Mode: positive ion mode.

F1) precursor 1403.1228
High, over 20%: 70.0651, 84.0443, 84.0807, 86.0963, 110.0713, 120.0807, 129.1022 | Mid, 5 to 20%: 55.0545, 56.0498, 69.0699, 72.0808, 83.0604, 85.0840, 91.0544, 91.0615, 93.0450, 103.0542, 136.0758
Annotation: Low-mass fragments fit 136.0758 C8H10NO+, 129.1022 C6H13N2O+, 120.0807 C8H10N+, 110.0713 C5H8N3+, 103.0542 C8H7+, 93.0450 C5H5N2+, 91.0544 C7H7+, 86.0963 C5H12N+, 84.0807 C5H10N+, 84.0443 C4H6NO+, 83.0604 C4H7N2+, 72.0808 C4H10N+, 70.0651 C4H8N+, 69.0699 C5H9+, 56.0498 C3H6N+, 55.0545 C4H7+. No confident formula. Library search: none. It comes off at 350 s.

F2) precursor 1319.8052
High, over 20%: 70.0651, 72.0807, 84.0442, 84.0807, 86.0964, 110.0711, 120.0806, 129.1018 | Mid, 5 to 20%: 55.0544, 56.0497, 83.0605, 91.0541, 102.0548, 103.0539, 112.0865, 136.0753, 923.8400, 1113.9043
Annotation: Low-mass fragments fit 136.0753 C8H10NO+, 129.1018 C6H13N2O+, 120.0806 C8H10N+, 112.0865 C5H10N3+, 110.0711 C5H8N3+, 103.0539 C8H7+, 102.0548 C4H8NO2+, 91.0541 C7H7+, 86.0964 C5H12N+, 84.0807 C5H10N+, 84.0442 C4H6NO+, 83.0605 C4H7N2+, 72.0807 C4H10N+, 70.0651 C4H8N+, 56.0497 C3H6N+, 55.0544 C4H7+. No confident formula. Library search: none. It comes off at 350 s.

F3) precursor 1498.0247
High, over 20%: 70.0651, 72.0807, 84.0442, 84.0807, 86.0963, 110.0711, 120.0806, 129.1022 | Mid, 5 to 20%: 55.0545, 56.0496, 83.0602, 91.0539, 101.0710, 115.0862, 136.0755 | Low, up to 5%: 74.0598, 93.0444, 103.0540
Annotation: Low-mass fragments fit 136.0755 C8H10NO+, 129.1022 C6H13N2O+, 120.0806 C8H10N+, 115.0862 C5H11N2O+, 110.0711 C5H8N3+, 101.0710 C4H9N2O+, 91.0539 C7H7+, 86.0963 C5H12N+, 84.0807 C5H10N+, 84.0442 C4H6NO+, 83.0602 C4H7N2+, 72.0807 C4H10N+, 70.0651 C4H8N+, 56.0496 C3H6N+, 55.0545 C4H7+. No confident formula. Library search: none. It comes off at 354 s.

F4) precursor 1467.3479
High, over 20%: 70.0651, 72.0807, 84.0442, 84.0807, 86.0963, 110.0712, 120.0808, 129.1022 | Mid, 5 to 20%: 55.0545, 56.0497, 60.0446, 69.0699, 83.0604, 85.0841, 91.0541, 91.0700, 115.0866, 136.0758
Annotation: Low-mass fragments fit 136.0758 C8H10NO+, 129.1022 C6H13N2O+, 120.0808 C8H10N+, 115.0866 C5H11N2O+, 110.0712 C5H8N3+, 91.0541 C7H7+, 86.0963 C5H12N+, 84.0807 C5H10N+, 84.0442 C4H6NO+, 83.0604 C4H7N2+, 72.0807 C4H10N+, 70.0651 C4H8N+, 69.0699 C5H9+, 60.0446 C2H6NO+, 56.0497 C3H6N+, 55.0545 C4H7+. No confident formula. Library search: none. It comes off at 356 s.

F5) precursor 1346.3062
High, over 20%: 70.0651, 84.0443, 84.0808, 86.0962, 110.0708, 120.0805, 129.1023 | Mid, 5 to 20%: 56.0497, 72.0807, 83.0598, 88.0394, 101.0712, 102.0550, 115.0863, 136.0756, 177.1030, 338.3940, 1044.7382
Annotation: Low-mass fragments fit 136.0756 C8H10NO+, 129.1023 C6H13N2O+, 120.0805 C8H10N+, 115.0863 C5H11N2O+, 110.0708 C5H8N3+, 102.0550 C4H8NO2+, 101.0712 C4H9N2O+, 88.0394 C3H6NO2+, 86.0962 C5H12N+, 84.0808 C5H10N+, 84.0443 C4H6NO+, 83.0598 C4H7N2+, 72.0807 C4H10N+, 70.0651 C4H8N+, 56.0497 C3H6N+. No confident formula. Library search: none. It comes off at 359 s.

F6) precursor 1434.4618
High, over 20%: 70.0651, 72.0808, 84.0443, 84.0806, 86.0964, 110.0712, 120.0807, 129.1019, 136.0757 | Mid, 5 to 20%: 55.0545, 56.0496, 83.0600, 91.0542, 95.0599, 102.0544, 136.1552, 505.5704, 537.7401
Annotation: Low-mass fragments fit 136.0757 C8H10NO+, 129.1019 C6H13N2O+, 120.0807 C8H10N+, 110.0712 C5H8N3+, 102.0544 C4H8NO2+, 95.0599 C5H7N2+, 91.0542 C7H7+, 86.0964 C5H12N+, 84.0806 C5H10N+, 84.0443 C4H6NO+, 83.0600 C4H7N2+, 72.0808 C4H10N+, 70.0651 C4H8N+, 56.0496 C3H6N+, 55.0545 C4H7+. No confident formula. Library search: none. It comes off at 362 s.

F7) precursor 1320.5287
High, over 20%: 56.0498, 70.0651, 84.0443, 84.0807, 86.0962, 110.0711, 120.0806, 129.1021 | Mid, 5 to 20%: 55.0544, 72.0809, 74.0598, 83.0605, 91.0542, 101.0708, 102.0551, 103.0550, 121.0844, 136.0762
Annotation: Low-mass fragments fit 129.1021 C6H13N2O+, 120.0806 C8H10N+, 110.0711 C5H8N3+, 102.0551 C4H8NO2+, 101.0708 C4H9N2O+, 91.0542 C7H7+, 86.0962 C5H12N+, 84.0807 C5H10N+, 84.0443 C4H6NO+, 83.0605 C4H7N2+, 74.0598 C3H8NO+, 72.0809 C4H10N+, 70.0651 C4H8N+, 56.0498 C3H6N+, 55.0544 C4H7+. No confident formula. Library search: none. It comes off at 364 s.

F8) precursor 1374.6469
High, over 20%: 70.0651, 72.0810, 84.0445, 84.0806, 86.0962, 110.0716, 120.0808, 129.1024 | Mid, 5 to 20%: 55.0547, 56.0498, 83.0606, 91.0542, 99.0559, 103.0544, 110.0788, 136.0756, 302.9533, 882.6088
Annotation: Low-mass fragments fit 136.0756 C8H10NO+, 129.1024 C6H13N2O+, 120.0808 C8H10N+, 110.0716 C5H8N3+, 103.0544 C8H7+, 91.0542 C7H7+, 86.0962 C5H12N+, 84.0806 C5H10N+, 84.0445 C4H6NO+, 83.0606 C4H7N2+, 72.0810 C4H10N+, 70.0651 C4H8N+, 56.0498 C3H6N+, 55.0547 C4H7+. No confident formula. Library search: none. It comes off at 368 s.

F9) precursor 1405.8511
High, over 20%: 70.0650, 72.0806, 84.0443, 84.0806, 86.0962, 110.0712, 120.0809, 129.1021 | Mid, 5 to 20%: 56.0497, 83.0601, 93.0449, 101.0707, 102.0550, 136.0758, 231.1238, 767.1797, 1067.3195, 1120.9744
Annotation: Low-mass fragments fit 136.0758 C8H10NO+, 129.1021 C6H13N2O+, 120.0809 C8H10N+, 110.0712 C5H8N3+, 102.0550 C4H8NO2+, 101.0707 C4H9N2O+, 93.0449 C5H5N2+, 86.0962 C5H12N+, 84.0806 C5H10N+, 84.0443 C4H6NO+, 83.0601 C4H7N2+, 72.0806 C4H10N+, 70.0650 C4H8N+, 56.0497 C3H6N+. No confident formula. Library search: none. It comes off at 369 s.

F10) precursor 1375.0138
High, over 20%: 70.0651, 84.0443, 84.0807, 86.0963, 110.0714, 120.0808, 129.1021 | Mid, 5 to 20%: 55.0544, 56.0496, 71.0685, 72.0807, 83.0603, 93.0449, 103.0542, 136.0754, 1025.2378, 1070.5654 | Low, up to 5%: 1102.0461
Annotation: Low-mass fragments fit 136.0754 C8H10NO+, 129.1021 C6H13N2O+, 120.0808 C8H10N+, 110.0714 C5H8N3+, 103.0542 C8H7+, 93.0449 C5H5N2+, 86.0963 C5H12N+, 84.0807 C5H10N+, 84.0443 C4H6NO+, 83.0603 C4H7N2+, 72.0807 C4H10N+, 70.0651 C4H8N+, 56.0496 C3H6N+, 55.0544 C4H7+. No confident formula. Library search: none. It comes off at 401 s.

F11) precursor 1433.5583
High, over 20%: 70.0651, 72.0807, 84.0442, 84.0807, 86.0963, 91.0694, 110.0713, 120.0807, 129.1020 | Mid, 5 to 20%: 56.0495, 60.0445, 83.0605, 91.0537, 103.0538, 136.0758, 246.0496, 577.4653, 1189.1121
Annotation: Low-mass fragments fit 136.0758 C8H10NO+, 129.1020 C6H13N2O+, 120.0807 C8H10N+, 110.0713 C5H8N3+, 103.0538 C8H7+, 91.0537 C7H7+, 86.0963 C5H12N+, 84.0807 C5H10N+, 84.0442 C4H6NO+, 83.0605 C4H7N2+, 72.0807 C4H10N+, 70.0651 C4H8N+, 60.0445 C2H6NO+, 56.0495 C3H6N+. No confident formula. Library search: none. It comes off at 402 s.

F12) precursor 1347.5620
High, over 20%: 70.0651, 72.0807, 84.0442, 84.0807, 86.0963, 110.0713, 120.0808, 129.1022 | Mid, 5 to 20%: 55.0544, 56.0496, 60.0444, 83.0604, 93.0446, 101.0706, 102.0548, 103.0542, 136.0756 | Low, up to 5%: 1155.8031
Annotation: Low-mass fragments fit 136.0756 C8H10NO+, 129.1022 C6H13N2O+, 120.0808 C8H10N+, 110.0713 C5H8N3+, 103.0542 C8H7+, 102.0548 C4H8NO2+, 101.0706 C4H9N2O+, 93.0446 C5H5N2+, 86.0963 C5H12N+, 84.0807 C5H10N+, 84.0442 C4H6NO+, 83.0604 C4H7N2+, 72.0807 C4H10N+, 70.0651 C4H8N+, 60.0444 C2H6NO+, 56.0496 C3H6N+, 55.0544 C4H7+. No confident formula. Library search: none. It comes off at 405 s.

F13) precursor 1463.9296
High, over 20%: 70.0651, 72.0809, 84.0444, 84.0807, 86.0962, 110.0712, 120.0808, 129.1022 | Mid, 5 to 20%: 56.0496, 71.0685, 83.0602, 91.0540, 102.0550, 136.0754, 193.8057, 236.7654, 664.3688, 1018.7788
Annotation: Low-mass fragments fit 136.0754 C8H10NO+, 129.1022 C6H13N2O+, 120.0808 C8H10N+, 110.0712 C5H8N3+, 102.0550 C4H8NO2+, 91.0540 C7H7+, 86.0962 C5H12N+, 84.0807 C5H10N+, 84.0444 C4H6NO+, 83.0602 C4H7N2+, 72.0809 C4H10N+, 70.0651 C4H8N+, 56.0496 C3H6N+. No confident formula. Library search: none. It comes off at 406 s.

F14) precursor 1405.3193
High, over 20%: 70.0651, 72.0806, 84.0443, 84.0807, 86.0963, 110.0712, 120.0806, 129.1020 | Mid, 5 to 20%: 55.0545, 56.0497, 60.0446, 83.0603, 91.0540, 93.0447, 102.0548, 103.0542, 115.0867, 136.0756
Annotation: Low-mass fragments fit 136.0756 C8H10NO+, 129.1020 C6H13N2O+, 120.0806 C8H10N+, 115.0867 C5H11N2O+, 110.0712 C5H8N3+, 103.0542 C8H7+, 102.0548 C4H8NO2+, 93.0447 C5H5N2+, 91.0540 C7H7+, 86.0963 C5H12N+, 84.0807 C5H10N+, 84.0443 C4H6NO+, 83.0603 C4H7N2+, 72.0806 C4H10N+, 70.0651 C4H8N+, 60.0446 C2H6NO+, 56.0497 C3H6N+, 55.0545 C4H7+. No confident formula. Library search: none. It comes off at 416 s.

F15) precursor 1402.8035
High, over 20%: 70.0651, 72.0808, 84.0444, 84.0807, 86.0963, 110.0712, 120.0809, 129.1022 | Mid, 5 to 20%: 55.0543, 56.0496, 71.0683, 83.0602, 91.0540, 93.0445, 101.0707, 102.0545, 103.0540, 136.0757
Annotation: Low-mass fragments fit 136.0757 C8H10NO+, 129.1022 C6H13N2O+, 120.0809 C8H10N+, 110.0712 C5H8N3+, 103.0540 C8H7+, 102.0545 C4H8NO2+, 101.0707 C4H9N2O+, 93.0445 C5H5N2+, 91.0540 C7H7+, 86.0963 C5H12N+, 84.0807 C5H10N+, 84.0444 C4H6NO+, 83.0602 C4H7N2+, 72.0808 C4H10N+, 70.0651 C4H8N+, 56.0496 C3H6N+, 55.0543 C4H7+. No confident formula. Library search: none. It comes off at 430 s.

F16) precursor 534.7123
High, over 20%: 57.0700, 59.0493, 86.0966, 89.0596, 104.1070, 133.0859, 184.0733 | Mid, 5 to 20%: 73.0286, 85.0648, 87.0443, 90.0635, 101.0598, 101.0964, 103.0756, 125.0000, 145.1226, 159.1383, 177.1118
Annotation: Low-mass fragments fit 159.1383 C9H19O2+, 145.1226 C8H17O2+, 133.0859 C6H13O3+, 104.1070 C5H14NO+, 103.0756 C5H11O2+, 101.0964 C6H13O+, 101.0598 C5H9O2+, 89.0596 C4H9O2+, 87.0443 C4H7O2+, 86.0966 C5H12N+, 85.0648 C5H9O+, 73.0286 C3H5O2+, 59.0493 C3H7O+, 57.0700 C4H9+. No confident formula. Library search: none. It comes off at 462 s.

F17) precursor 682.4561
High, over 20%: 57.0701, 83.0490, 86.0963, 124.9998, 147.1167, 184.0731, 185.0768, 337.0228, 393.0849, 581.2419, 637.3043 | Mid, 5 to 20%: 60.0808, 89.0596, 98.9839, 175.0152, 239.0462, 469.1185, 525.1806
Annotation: Low-mass fragments fit 147.1167 C11H15+, 89.0596 C4H9O2+, 86.0963 C5H12N+, 83.0490 C5H7O+, 60.0808 C3H10N+, 57.0701 C4H9+. No confident formula. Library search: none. It comes off at 514 s.

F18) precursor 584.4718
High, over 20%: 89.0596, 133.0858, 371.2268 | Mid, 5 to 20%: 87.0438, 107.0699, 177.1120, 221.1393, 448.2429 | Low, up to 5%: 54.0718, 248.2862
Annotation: [M+NH4]+ of C30H62O9; a weak lead is CCCCCCCCCCCCCCOCCOCCOCCOCCOCCOCCOCCOCCO or something close to it. Class: Organooxygen compounds. It comes off at 527 s.
Chance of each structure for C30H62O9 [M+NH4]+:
0.59 CCCCCCCCCCCCCCOCCOCCOCCOCCOCCOCCOCCOCCO
0.41 none of these
Peak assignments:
371.2268 = C16H35O9+
177.1120 = C8H17O4+
133.0858 = C6H13O3+
107.0699 = C4H11O3+
89.0596 = C4H9O2+
87.0438 = C4H7O2+

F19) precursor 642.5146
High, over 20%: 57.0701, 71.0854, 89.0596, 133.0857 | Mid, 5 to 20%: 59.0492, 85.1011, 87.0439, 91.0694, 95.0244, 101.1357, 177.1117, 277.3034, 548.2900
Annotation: [M+NH4]+ of C33H68O10; a weak lead is CCCCCCCCCCCCCCCOCCOCCOCCOCCOCCOCCOCCOCCOCCO or something close to it. Class: Organooxygen compounds. It comes off at 546 s.
Chance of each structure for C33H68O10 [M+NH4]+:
0.57 CCCCCCCCCCCCCCCOCCOCCOCCOCCOCCOCCOCCOCCOCCO
0.43 none of these
Peak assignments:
177.1117 = C8H17O4+
133.0857 = C6H13O3+
89.0596 = C4H9O2+
87.0439 = C4H7O2+
85.1011 = C6H13+
71.0854 = C5H11+
59.0492 = C3H7O+
57.0701 = C4H9+

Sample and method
Sample origin: Mus musculus
Acquired on: Q Exactive
Preparation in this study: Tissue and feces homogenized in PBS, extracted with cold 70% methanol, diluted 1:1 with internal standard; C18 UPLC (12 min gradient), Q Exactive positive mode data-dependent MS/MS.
Extract: 70% methanol
Material: blood serum
Genotype: wild type
Data set: BAAT knockout mouse metabolome
Keywords: Mouse, bile acid, BAAT
